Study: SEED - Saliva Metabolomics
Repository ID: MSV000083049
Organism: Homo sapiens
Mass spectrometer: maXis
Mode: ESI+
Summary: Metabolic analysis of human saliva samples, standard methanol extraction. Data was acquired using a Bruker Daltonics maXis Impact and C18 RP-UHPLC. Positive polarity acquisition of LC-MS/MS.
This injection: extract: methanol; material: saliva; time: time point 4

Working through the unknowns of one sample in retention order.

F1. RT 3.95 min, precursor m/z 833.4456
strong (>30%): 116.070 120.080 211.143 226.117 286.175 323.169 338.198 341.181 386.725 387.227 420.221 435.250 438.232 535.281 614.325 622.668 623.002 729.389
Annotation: Low-mass fragments fit 116.070 C5H10NO2+.

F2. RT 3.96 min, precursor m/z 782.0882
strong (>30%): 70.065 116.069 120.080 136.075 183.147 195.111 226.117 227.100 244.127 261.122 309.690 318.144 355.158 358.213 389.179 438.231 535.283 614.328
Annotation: Low-mass fragments fit 116.069 C5H10NO2+, 70.065 C4H8N+.

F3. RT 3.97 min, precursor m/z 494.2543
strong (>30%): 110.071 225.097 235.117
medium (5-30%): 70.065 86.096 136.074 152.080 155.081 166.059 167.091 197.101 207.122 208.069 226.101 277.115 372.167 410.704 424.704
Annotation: Low-mass fragments fit 86.096 C5H12N+, 70.065 C4H8N+.

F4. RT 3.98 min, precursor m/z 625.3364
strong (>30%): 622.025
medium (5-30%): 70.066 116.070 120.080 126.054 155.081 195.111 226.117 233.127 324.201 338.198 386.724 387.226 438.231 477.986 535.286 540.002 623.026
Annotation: Low-mass fragments fit 116.070 C5H10NO2+, 70.066 C4H8N+.

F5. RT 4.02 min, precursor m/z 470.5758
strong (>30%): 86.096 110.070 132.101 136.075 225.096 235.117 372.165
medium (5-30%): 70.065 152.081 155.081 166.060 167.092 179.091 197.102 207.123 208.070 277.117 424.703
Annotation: Low-mass fragments fit 86.096 C5H12N+, 70.065 C4H8N+.

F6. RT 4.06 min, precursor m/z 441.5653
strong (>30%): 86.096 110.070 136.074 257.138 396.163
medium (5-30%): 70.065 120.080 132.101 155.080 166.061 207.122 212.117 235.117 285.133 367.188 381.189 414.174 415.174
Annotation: Low-mass fragments fit 120.080 C8H10N+, 86.096 C5H12N+, 70.065 C4H8N+.

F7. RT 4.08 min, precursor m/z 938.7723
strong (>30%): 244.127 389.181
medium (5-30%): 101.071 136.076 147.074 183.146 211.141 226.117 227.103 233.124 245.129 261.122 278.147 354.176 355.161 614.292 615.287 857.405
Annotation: Low-mass fragments fit 136.076 C8H10NO+, 101.071 C4H9N2O+.

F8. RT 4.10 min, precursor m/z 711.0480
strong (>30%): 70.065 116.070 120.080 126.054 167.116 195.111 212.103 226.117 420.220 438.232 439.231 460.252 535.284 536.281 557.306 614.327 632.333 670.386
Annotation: Low-mass fragments fit 120.080 C8H10N+, 116.070 C5H10NO2+, 70.065 C4H8N+.
